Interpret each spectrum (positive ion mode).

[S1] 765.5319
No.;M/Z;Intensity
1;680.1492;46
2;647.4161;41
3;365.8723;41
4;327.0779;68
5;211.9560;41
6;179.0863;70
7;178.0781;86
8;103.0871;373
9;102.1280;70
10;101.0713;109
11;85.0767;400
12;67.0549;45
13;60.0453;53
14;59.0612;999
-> Low-mass fragments fit 103.0871 C4H11N2O+, 102.1280 C6H16N+, 101.0713 C4H9N2O+, 85.0767 C4H9N2+, 59.0612 C2H7N2+. It comes off at 14.7 min. CE 55.

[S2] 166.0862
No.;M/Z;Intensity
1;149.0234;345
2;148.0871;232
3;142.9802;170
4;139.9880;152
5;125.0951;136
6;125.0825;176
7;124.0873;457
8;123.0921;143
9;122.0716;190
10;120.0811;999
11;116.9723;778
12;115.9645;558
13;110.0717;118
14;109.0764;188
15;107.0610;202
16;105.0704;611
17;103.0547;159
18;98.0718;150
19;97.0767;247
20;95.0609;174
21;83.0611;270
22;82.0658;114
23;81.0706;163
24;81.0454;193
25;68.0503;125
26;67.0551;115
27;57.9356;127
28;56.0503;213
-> Likely formula C9H11NO2 ([M+H]+, ion C9H12NO2+). It comes off at 14.9 min. CE 55.

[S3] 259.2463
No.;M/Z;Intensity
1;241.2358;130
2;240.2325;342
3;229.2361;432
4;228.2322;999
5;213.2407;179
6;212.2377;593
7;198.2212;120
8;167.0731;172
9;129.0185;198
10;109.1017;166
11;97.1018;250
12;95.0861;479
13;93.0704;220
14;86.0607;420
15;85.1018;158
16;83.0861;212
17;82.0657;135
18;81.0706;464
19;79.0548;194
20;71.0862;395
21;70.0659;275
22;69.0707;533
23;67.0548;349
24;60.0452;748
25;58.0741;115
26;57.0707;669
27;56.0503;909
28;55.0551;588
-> The ion is C15H32NO2+. The selected precursor is its M+1 isotope peak. Confidence 0.95. It comes off at 14.6 min. CE 55.

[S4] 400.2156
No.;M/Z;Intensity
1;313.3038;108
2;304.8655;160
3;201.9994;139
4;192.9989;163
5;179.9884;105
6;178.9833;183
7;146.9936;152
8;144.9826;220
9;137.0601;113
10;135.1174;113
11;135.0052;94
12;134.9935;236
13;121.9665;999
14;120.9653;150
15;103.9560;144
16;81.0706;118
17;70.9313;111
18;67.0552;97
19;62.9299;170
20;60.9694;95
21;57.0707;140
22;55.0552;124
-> Low-mass fragments fit 135.1174 C10H15+, 81.0706 C6H9+, 57.0707 C4H9+. It comes off at 14.9 min. CE 55.

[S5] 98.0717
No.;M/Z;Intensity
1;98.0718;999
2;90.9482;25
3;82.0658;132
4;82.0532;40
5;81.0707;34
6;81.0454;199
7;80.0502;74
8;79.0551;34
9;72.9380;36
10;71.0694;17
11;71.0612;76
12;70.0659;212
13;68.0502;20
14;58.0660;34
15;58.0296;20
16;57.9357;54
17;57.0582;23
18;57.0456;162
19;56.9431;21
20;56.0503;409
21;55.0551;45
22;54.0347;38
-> Tentative composition C4H8N3+. Confidence 0.54. The spectrum may be mixed. It comes off at 14.6 min. CE 55.
Annotated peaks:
98.0718 C4H8N3+ precursor
81.0454 C4H5N2+ (loss of NH3)
71.0612 C3H7N2+ (loss of HCN)
58.0660 C3H8N+ (loss of CN2)
57.0456 C2H5N2+ (loss of C2H3N)
56.0503 C3H6N+ (loss of CH2N2)
54.0347 C3H4N+ (loss of CH4N2)

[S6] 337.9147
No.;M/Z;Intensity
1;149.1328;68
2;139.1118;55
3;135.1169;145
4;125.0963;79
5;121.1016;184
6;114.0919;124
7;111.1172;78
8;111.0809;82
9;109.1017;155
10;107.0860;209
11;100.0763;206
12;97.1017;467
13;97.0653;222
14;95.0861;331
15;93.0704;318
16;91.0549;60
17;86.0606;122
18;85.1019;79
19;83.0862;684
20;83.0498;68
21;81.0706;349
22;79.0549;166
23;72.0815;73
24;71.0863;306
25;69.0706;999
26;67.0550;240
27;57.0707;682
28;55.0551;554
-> Low-mass fragments fit 125.0963 C8H13O+, 121.1016 C9H13+, 114.0919 C6H12NO+, 111.1172 C8H15+, 111.0809 C7H11O+, 109.1017 C8H13+, 107.0860 C8H11+, 100.0763 C5H10NO+, 97.1017 C7H13+, 97.0653 C6H9O+, 95.0861 C7H11+, 93.0704 C7H9+, 91.0549 C7H7+, 86.0606 C4H8NO+, 85.1019 C6H13+, 83.0862 C6H11+, 83.0498 C5H7O+, 81.0706 C6H9+, 79.0549 C6H7+, 72.0815 C4H10N+, 71.0863 C5H11+, 69.0706 C5H9+, 67.0550 C5H7+, 57.0707 C4H9+. The spectrum may be mixed. It comes off at 14.4 min. CE 55.

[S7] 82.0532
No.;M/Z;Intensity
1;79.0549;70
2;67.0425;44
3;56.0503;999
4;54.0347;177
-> No annotation. It comes off at 14.7 min. CE 55.

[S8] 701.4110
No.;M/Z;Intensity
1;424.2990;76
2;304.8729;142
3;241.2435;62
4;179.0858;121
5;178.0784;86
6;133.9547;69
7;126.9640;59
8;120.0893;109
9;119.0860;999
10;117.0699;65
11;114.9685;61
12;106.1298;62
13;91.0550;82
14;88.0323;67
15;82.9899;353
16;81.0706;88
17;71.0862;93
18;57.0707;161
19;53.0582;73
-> Likely formula C42H63O4P ([M+K]+, ion C42H63KO4P+). This ion alone may not settle the call. Confidence 0.81. It comes off at 14.9 min. CE 55.
Annotated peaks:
179.0858 C14H11+
119.0860 C9H11+
117.0699 C9H9+
91.0550 C7H7+
81.0706 C6H9+
71.0862 C5H11+
57.0707 C4H9+

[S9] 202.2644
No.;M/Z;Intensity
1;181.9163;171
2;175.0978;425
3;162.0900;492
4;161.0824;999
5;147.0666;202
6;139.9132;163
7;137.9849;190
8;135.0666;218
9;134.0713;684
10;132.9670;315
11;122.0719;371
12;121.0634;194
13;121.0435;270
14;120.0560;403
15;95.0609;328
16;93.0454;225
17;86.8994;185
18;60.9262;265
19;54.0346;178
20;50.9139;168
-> Unassigned. The spectrum may be mixed. It comes off at 14.5 min. CE 55.

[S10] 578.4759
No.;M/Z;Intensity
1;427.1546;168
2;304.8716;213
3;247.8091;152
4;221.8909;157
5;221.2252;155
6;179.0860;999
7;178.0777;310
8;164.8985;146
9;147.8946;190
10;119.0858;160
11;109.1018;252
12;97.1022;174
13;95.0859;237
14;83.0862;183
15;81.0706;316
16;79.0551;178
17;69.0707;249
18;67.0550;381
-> Tentative composition C33H65NNaO5+. This ion alone may not settle the call. It comes off at 14.9 min. CE 55.

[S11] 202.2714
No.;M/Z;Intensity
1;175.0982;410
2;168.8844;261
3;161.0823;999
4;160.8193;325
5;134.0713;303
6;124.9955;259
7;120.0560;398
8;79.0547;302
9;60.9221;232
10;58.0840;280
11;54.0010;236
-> Not annotated. The spectrum may be mixed. It comes off at 14.4 min. CE 55.

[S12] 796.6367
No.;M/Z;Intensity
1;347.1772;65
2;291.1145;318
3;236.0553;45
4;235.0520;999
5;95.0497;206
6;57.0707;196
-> Low-mass fragments fit 95.0497 C6H7O+, 57.0707 C4H9+. It comes off at 14.8 min. CE 55.

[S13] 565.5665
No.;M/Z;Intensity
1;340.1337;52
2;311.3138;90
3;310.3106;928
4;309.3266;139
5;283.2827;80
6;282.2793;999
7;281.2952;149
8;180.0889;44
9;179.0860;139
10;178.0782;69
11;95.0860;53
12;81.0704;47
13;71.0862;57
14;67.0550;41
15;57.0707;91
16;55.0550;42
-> The ion is C36H73N2O2+. It comes off at 14.8 min. CE 55.

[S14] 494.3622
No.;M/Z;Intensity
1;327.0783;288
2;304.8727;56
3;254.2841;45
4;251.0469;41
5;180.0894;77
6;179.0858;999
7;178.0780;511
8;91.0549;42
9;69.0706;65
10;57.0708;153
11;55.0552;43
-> Low-mass fragments fit 69.0706 C5H9+. Candidate ion formulas, none certain: C32H48NO3+, score 0.33; C25H53NO6P+, score 0.13. It comes off at 14.9 min. CE 55.

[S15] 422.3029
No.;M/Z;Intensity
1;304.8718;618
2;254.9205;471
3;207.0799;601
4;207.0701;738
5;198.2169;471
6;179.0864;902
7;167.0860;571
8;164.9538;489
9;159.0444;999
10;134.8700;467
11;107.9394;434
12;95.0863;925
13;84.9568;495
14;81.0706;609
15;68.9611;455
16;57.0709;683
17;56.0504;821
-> The ion is C23H45KNO3+. This ion alone may not settle the call. It comes off at 14.9 min. CE 55.

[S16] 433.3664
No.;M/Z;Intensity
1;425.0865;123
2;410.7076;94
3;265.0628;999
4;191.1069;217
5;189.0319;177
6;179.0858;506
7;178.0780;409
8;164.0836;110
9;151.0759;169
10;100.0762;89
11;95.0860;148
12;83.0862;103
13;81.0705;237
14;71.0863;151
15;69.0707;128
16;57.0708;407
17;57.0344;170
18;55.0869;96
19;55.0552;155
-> Low-mass fragments fit 100.0762 C5H10NO+, 95.0860 C7H11+, 83.0862 C6H11+, 81.0705 C6H9+, 71.0863 C5H11+, 69.0707 C5H9+. It comes off at 14.9 min. CE 55.

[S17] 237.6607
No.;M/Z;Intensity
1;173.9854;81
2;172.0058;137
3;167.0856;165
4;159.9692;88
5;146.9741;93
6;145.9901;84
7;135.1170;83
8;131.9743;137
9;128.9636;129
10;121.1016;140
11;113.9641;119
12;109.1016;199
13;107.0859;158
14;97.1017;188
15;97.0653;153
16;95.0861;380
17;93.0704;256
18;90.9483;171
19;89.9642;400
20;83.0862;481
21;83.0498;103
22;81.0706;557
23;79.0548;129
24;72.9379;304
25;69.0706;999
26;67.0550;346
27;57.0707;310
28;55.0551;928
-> Not annotated. It comes off at 14.5 min. CE 55.

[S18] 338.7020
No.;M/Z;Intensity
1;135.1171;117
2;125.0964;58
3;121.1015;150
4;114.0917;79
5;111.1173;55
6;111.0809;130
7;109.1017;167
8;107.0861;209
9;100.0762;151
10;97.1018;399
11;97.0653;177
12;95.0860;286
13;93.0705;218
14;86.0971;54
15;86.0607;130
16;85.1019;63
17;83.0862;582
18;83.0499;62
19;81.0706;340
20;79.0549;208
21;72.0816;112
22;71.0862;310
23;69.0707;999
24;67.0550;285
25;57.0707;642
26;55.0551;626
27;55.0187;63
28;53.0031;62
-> Low-mass fragments fit 135.1171 C10H15+, 125.0964 C8H13O+, 121.1015 C9H13+, 114.0917 C6H12NO+, 111.1173 C8H15+, 111.0809 C7H11O+, 109.1017 C8H13+, 107.0861 C8H11+, 100.0762 C5H10NO+, 97.1018 C7H13+, 97.0653 C6H9O+, 95.0860 C7H11+, 93.0705 C7H9+, 86.0971 C5H12N+, 86.0607 C4H8NO+, 85.1019 C6H13+, 83.0862 C6H11+, 83.0499 C5H7O+, 81.0706 C6H9+, 79.0549 C6H7+, 72.0816 C4H10N+, 71.0862 C5H11+, 69.0707 C5H9+, 67.0550 C5H7+. The spectrum may be mixed. It comes off at 14.6 min. CE 55.

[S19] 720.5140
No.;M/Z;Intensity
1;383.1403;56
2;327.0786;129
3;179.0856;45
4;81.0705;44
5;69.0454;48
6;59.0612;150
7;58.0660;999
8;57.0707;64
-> Low-mass fragments fit 59.0612 C2H7N2+, 58.0660 C3H8N+, 57.0707 C4H9+. It comes off at 14.8 min. CE 55.

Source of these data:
Organism: Bacteroides fragilis
Mass spectrometer: Thermo Q-Exactive HF
Study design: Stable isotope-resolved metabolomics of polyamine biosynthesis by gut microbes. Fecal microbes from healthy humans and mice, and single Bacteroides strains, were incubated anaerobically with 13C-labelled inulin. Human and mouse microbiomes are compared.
Sample: material: microbial cells; treatment: 13C-labelled inulin tracer; time: 24 h; method: Fmoc-derivatization-LC-HRMS; strain: ATCC 25285
Data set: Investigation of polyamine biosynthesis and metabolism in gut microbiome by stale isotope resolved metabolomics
